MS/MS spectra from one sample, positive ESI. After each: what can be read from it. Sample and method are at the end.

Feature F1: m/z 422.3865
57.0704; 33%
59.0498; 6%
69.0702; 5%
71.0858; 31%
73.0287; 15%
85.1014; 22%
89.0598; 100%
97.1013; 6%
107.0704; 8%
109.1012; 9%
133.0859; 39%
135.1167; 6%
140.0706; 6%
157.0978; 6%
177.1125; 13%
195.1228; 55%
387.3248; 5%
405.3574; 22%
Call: Likely formula C23H48O5 ([M+NH4]+, ion C23H52NO5+). A better scan would help confirm this. RT 5.8 min.
Annotated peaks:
- 57.0704: C4H9+
- 59.0498: C3H7O+
- 69.0702: C5H9+
- 71.0858: C5H11+
- 73.0287: C3H5O2+
- 85.1014: C6H13+
- 97.1013: C7H13+
- 107.0704: C4H11O3+
- 109.1012: C8H13+
- 135.1167: C10H15+
- 195.1228: C8H19O5+
- 405.3574: C23H49O5+ (NH3 lost)
Candidates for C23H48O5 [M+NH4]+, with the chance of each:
- 0.34 2-[2-[2-(2-pentadecoxyethoxy)ethoxy]ethoxy]ethanol, CCCCCCCCCCCCCCCOCCOCCOCCOCCO
- 0.66 something else

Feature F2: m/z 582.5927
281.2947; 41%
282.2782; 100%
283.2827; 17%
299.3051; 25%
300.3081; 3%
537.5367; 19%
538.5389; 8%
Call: Tentative composition C36H76N3O2+. RT 6.0 min.
Annotated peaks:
- 281.2947: C18H37N2+
- 282.2782: C18H36NO+
- 299.3051: C18H39N2O+
- 537.5367: C34H69N2O2+ (C2H7N lost)
Candidates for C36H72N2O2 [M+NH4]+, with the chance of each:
- 0.16 N-[2-(hexadecanoylamino)ethyl]octadecanamide, CCCCCCCCCCCCCCCCCC(=O)NCCNC(=O)CCCCCCCCCCCCCCC
- 0.84 something else

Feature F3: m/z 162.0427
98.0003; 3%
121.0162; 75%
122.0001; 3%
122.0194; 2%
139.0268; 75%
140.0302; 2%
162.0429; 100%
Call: Probably not a sample metabolite as such: calcium adduct ion, CaC2H10N4O2+. RT 5.8 min.

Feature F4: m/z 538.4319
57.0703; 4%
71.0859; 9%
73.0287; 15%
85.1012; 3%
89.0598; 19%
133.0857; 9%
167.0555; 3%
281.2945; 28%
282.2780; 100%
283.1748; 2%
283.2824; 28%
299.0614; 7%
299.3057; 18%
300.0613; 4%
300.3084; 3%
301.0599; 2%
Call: Tentative composition C28H60NO8+. RT 5.9 min.
Annotated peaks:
- 71.0859: C5H11+
- 73.0287: C3H5O2+
- 282.2780: C18H36NO+

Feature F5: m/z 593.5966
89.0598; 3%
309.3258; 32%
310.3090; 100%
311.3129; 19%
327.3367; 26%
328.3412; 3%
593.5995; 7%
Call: [M+H]+ of C38H76N2O2; probably CCCCCCCCCCCCCCCCCC(=O)NCCNC(=O)CCCCCCCCCCCCCCCCC or a near isomer. Class: Fatty Acyls. RT 5.9 min.
Annotated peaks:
- 309.3258: C20H41N2+
- 310.3090: C20H40NO+
- 327.3367: C20H43N2O+
- 593.5995: C38H77N2O2+ (precursor)
Candidates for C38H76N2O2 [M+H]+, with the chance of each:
- 0.75 CCCCCCCCCCCCCCCCCC(=O)NCCNC(=O)CCCCCCCCCCCCCCCCC
- 0.25 something else

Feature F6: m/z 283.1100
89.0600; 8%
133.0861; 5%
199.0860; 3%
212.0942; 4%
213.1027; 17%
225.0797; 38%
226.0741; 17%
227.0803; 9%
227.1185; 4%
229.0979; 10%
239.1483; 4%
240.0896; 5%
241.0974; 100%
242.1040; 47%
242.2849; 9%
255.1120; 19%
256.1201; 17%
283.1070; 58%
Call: Likely formula C16H14N2O3 ([M+H]+, ion C16H15N2O3+). RT 5.9 min.
Annotated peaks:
- 213.1027: C13H13N2O+ (C3H2O2 lost)
- 225.0797: C14H11NO2+•
- 226.0741: C13H10N2O2+•
- 227.0803: C13H11N2O2+ (C3H4O lost)
- 227.1185: C14H15N2O+ (C2O2 lost)
- 229.0979: C13H13N2O2+ (C3H2O lost)
- 241.0974: C14H13N2O2+ (C2H2O lost)
- 242.1040: C14H14N2O2+•
- 255.1120: C15H15N2O2+ (CO lost)
- 283.1070: C16H15N2O3+ (precursor)

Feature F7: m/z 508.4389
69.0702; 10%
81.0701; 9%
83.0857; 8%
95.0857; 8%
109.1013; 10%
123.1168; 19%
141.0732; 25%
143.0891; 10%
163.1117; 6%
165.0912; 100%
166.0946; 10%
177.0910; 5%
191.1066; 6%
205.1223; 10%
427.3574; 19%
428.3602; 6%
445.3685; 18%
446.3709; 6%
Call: Tentative composition C31H58NO4+. A better scan would help confirm this. RT 5.7 min.
Annotated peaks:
- 69.0702: C5H9+
- 81.0701: C6H9+
- 83.0857: C6H11+
- 95.0857: C7H11+
- 109.1013: C8H13+
- 123.1168: C9H15+
- 163.1117: C11H15O+
- 165.0912: C10H13O2+
- 177.0910: C11H13O2+
- 191.1066: C12H15O2+
- 205.1223: C13H17O2+
- 427.3574: C29H47O2+ (C2H11NO2 lost)
- 445.3685: C29H49O3+ (C2H9NO lost)

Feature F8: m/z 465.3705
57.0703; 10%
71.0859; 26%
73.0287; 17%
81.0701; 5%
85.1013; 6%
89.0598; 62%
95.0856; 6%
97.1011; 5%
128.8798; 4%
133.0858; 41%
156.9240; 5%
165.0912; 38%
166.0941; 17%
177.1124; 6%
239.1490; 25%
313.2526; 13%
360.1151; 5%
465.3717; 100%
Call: Likely formula C30H50O2 ([M+Na]+, ion C30H50NaO2+). This ion alone may not settle the call. RT 5.8 min.
Annotated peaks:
- 57.0703: C4H9+
- 71.0859: C5H11+
- 73.0287: C3H5O2+
- 81.0701: C6H9+
- 85.1013: C6H13+
- 95.0856: C7H11+
- 97.1011: C7H13+
- 165.0912: C10H13O2+
- 465.3717: C30H50NaO2+ (precursor)

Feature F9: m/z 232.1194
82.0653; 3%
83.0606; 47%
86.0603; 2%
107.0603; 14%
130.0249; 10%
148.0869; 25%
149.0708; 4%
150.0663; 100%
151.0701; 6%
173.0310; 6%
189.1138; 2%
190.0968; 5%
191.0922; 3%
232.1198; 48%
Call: Likely formula C11H13N5O ([M+H]+, ion C11H14N5O+). RT 5.8 min.
Annotated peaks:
- 83.0606: C4H7N2+
- 107.0603: C6H7N2+
- 148.0869: C8H10N3+ (C3H4N2O lost)
- 150.0663: C7H8N3O+ (C4H6N2 lost)
- 190.0968: C10H12N3O+ (CH2N2 lost)
- 232.1198: C11H14N5O+ (precursor)

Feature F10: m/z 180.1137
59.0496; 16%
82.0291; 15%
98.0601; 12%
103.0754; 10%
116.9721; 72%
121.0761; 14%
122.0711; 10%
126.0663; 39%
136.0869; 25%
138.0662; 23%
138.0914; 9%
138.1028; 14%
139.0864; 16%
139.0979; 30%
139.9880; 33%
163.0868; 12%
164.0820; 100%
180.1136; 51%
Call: Tentative composition C9H14N3O+. RT 5.9 min.
Annotated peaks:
- 59.0496: C3H7O+
- 82.0291: C4H4NO+ (C5H10N2 lost)
- 98.0601: C5H8NO+ (C4H6N2 lost)
- 121.0761: C7H9N2+ (C2H5NO lost)
- 122.0711: C6H8N3+ (C3H6O lost)
- 126.0663: C5H8N3O+ (C4H6 lost)
- 136.0869: C7H10N3+ (C2H4O lost)
- 138.0662: C6H8N3O+ (C3H6 lost)
- 138.0914: C8H12NO+ (CH2N2 lost)
- 138.1028: C7H12N3+ (C2H2O lost)
- 139.0864: C7H11N2O+ (C2H3N lost)
- 163.0868: C9H11N2O+ (NH3 lost)
- 164.0820: C8H10N3O+ (CH4 lost)
- 180.1136: C9H14N3O+ (precursor)

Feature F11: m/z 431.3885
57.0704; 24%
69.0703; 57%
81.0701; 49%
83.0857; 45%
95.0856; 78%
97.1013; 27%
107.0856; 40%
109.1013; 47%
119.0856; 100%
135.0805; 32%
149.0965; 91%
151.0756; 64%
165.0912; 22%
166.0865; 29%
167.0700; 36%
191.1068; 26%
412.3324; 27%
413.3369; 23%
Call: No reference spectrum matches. Formula candidates: C29H51O2+, score 0.41. Fragments with one fitting formula: 119.0856 C9H11+, 109.1013 C8H13+, 107.0856 C8H11+, 97.1013 C7H13+, 95.0856 C7H11+, 83.0857 C6H11+, 81.0701 C6H9+, 69.0703 C5H9+, 57.0704 C4H9+. RT 5.7 min.

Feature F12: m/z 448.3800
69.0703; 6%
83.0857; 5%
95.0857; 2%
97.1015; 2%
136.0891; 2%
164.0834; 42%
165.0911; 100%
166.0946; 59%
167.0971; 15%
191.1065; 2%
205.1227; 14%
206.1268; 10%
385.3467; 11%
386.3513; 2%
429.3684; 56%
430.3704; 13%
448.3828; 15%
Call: Tentative composition C28H50NO3+. This ion alone may not settle the call. RT 5.9 min.
Annotated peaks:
- 69.0703: C5H9+
- 83.0857: C6H11+
- 164.0834: C10H12O2+•
- 165.0911: C10H13O2+
- 205.1227: C13H17O2+
- 385.3467: C27H45O+ (CH5NO2 lost)
- 448.3828: C28H50NO3+ (precursor)

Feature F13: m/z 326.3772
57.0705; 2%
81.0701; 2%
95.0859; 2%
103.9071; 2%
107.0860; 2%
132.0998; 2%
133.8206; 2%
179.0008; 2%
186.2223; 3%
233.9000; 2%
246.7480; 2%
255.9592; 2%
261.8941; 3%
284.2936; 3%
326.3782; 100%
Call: Tentative composition C22H48N+. A better scan would help confirm this. RT 5.9 min.

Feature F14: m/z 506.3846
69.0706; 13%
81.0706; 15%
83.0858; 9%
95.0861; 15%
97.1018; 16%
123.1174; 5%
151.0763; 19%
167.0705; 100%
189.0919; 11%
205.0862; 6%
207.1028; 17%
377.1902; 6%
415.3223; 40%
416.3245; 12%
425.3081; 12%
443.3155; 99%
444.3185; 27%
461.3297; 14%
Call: Tentative composition C30H52NO5+. RT 6.0 min.
Annotated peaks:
- 69.0706: C5H9+
- 81.0706: C6H9+
- 83.0858: C6H11+
- 95.0861: C7H11+
- 97.1018: C7H13+
- 123.1174: C9H15+
- 151.0763: C9H11O2+
- 167.0705: C9H11O3+
- 189.0919: C12H13O2+
- 205.0862: C12H13O3+
- 207.1028: C12H15O3+
- 415.3223: C27H43O3+ (C3H9NO2 lost)
- 425.3081: C28H41O3+ (C2H11NO2 lost)
- 443.3155: C28H43O4+ (C2H9NO lost)
- 461.3297: C28H45O5+ (C2H7N lost)

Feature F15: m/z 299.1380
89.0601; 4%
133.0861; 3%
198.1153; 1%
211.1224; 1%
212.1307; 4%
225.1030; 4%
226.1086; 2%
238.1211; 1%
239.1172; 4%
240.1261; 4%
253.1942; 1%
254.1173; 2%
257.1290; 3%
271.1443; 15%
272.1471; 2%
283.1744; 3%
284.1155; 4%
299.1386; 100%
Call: Likely formula C17H18N2O3 ([M+H]+, ion C17H19N2O3+). A better scan would help confirm this. RT 5.9 min.
Annotated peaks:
- 211.1224: C14H15N2+ (C3H4O3 lost)
- 212.1307: C14H16N2+•
- 225.1030: C14H13N2O+ (C3H6O2 lost)
- 238.1211: C16H16NO+ (CH3NO2 lost)
- 239.1172: C15H15N2O+ (C2H4O2 lost)
- 240.1261: C15H16N2O+•
- 254.1173: C16H16NO2+ (CH3NO lost)
- 257.1290: C15H17N2O2+ (C2H2O lost)
- 271.1443: C16H19N2O2+ (CO lost)
- 284.1155: C16H16N2O3+•
- 299.1386: C17H19N2O3+ (precursor)

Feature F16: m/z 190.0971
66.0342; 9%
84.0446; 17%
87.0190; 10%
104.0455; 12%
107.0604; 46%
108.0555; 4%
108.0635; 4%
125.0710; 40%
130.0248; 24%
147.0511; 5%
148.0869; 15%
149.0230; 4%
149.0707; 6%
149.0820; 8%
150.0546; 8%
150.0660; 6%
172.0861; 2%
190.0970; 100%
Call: Likely formula C10H11N3O ([M+H]+, ion C10H12N3O+). A better scan would help confirm this. RT 5.8 min.
Annotated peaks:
- 66.0342: C4H4N+
- 84.0446: C4H6NO+
- 107.0604: C6H7N2+ (C4H5NO lost)
- 108.0555: C5H6N3+ (C5H6O lost)
- 125.0710: C6H9N2O+ (C4H3N lost)
- 148.0869: C8H10N3+ (C2H2O lost)
- 149.0707: C8H9N2O+ (C2H3N lost)
- 150.0660: C7H8N3O+ (C3H4 lost)
- 172.0861: C10H10N3+ (H2O lost)
- 190.0970: C10H12N3O+ (precursor)
Candidates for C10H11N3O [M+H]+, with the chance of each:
- 0.18 Cc1cc(C)n2c(=O)cc(C)nc2n1 (in silico)
- 0.82 something else

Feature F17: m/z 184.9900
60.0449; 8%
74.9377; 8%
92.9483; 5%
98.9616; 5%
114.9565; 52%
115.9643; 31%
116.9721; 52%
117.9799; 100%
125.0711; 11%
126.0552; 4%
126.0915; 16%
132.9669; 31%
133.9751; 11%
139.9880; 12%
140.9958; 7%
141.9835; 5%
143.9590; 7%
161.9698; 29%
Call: Likely inorganic or metal-containing ion. RT 6.0 min.

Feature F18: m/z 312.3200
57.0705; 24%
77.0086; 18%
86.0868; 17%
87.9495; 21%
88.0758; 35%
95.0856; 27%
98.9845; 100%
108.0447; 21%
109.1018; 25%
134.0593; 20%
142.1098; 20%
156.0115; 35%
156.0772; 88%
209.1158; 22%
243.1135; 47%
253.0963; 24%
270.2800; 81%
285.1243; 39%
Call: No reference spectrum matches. Formula: undetermined. Fragments with one fitting formula: 109.1018 C8H13+, 95.0856 C7H11+, 88.0758 C4H10NO+, 57.0705 C4H9+. RT 5.9 min.

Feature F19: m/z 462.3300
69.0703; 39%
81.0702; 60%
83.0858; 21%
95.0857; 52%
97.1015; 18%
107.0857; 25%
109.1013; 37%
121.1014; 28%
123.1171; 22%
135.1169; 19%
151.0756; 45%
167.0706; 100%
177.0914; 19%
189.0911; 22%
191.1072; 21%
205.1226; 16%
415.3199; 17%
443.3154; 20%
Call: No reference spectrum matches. Formula candidates: C26H44N3O4+, score 0.20. Fragments with one fitting formula: 135.1169 C10H15+, 123.1171 C9H15+, 121.1014 C9H13+, 109.1013 C8H13+, 107.0857 C8H11+, 97.1015 C7H13+, 95.0857 C7H11+, 83.0858 C6H11+, 81.0702 C6H9+, 69.0703 C5H9+. RT 6.0 min.

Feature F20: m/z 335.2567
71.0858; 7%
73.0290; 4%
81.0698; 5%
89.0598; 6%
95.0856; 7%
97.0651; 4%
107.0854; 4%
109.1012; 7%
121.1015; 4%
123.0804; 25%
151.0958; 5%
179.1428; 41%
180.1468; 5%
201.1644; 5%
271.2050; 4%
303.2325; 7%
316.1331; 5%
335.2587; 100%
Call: The ion is C21H35O3+. A better scan would help confirm this. RT 5.8 min.
Annotated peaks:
- 71.0858: C5H11+
- 73.0290: C3H5O2+
- 81.0698: C6H9+
- 95.0856: C7H11+
- 97.0651: C6H9O+
- 107.0854: C8H11+
- 109.1012: C8H13+
- 121.1015: C9H13+
- 123.0804: C8H11O+
- 179.1428: C12H19O+
- 201.1644: C15H21+
- 271.2050: C19H27O+ (C2H8O2 lost)
- 303.2325: C20H31O2+ (CH4O lost)
- 335.2587: C21H35O3+ (precursor)

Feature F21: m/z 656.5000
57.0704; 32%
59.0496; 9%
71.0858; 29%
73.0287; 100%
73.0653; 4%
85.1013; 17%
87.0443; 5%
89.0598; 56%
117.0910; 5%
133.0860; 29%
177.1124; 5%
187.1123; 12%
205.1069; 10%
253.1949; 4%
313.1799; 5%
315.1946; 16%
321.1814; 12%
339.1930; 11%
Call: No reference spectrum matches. Formula: undetermined. Fragments with one fitting formula: 89.0598 C4H9O2+, 87.0443 C4H7O2+, 85.1013 C6H13+, 73.0287 C3H5O2+, 71.0858 C5H11+, 59.0496 C3H7O+, 57.0704 C4H9+. Possible markers: 89.0598 (polyethylene glycol unit). RT 5.8 min.

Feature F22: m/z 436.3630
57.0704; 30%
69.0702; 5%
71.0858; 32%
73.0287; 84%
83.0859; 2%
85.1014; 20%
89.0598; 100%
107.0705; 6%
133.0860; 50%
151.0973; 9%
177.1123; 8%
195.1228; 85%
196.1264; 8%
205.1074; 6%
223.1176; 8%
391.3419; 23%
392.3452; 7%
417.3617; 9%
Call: Likely formula C23H46O6 ([M+NH4]+, ion C23H50NO6+). Class: Carboxylic acids and derivatives. RT 5.8 min.
Annotated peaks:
- 57.0704: C4H9+
- 69.0702: C5H9+
- 71.0858: C5H11+
- 73.0287: C3H5O2+
- 85.1014: C6H13+
- 107.0705: C4H11O3+
- 151.0973: C6H15O4+
- 195.1228: C8H19O5+
- 205.1074: C9H17O5+
- 223.1176: C9H19O6+
- 391.3419: C22H47O5+ (CH3NO lost)
Candidates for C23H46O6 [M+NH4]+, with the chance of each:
- 0.21 CCCCCCCCCCCCCCOCCOCCOCCOCCOC=O (in silico)
- 0.79 something else

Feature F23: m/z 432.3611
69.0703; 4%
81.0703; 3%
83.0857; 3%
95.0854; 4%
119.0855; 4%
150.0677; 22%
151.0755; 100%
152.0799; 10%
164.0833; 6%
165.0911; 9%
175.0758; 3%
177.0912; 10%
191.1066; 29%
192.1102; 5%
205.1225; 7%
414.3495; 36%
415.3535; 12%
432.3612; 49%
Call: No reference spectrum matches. Formula candidates: C26H46N3O2+, score 0.41. Losses from the precursor: H2O to 414.3495. RT 5.8 min.

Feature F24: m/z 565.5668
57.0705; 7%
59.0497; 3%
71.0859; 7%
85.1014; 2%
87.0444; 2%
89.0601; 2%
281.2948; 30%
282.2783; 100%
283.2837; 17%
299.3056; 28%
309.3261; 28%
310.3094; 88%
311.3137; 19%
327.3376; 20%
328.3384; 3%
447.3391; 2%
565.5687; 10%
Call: [M+H]+ of C36H72N2O2; probably N-[2-(hexadecanoylamino)ethyl]octadecanamide, CCCCCCCCCCCCCCCCCC(=O)NCCNC(=O)CCCCCCCCCCCCCCC or a near isomer. Class: Fatty Acyls. RT 6.0 min.
Annotated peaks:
- 57.0705: C4H9+
- 71.0859: C5H11+
- 281.2948: C18H37N2+
- 282.2783: C18H36NO+
- 299.3056: C18H39N2O+
- 309.3261: C20H41N2+
- 310.3094: C20H40NO+
- 327.3376: C20H43N2O+
- 565.5687: C36H73N2O2+ (precursor)
Candidates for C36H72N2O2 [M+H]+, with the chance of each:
- 0.73 N-[2-(hexadecanoylamino)ethyl]octadecanamide, CCCCCCCCCCCCCCCCCC(=O)NCCNC(=O)CCCCCCCCCCCCCCC
- 0.27 something else

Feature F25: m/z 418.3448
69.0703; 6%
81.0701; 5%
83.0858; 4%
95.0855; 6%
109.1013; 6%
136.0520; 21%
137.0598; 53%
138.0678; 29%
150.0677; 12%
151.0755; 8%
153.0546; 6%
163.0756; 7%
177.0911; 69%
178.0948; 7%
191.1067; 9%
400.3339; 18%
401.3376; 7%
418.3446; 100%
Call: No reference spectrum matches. Formula candidates: C23H49NO3P+, score 0.16; C25H44N3O2+, score 0.09. Losses from the precursor: H2O to 400.3339. Fragments with one fitting formula: 109.1013 C8H13+, 95.0855 C7H11+, 83.0858 C6H11+, 81.0701 C6H9+, 69.0703 C5H9+. RT 5.8 min.

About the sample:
Species: Rattus norvegicus
Acquired on: Q Exactive
Study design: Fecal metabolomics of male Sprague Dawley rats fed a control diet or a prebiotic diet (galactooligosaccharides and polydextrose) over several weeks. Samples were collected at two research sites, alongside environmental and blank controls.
Material: feces
Title: ONR RatStudy
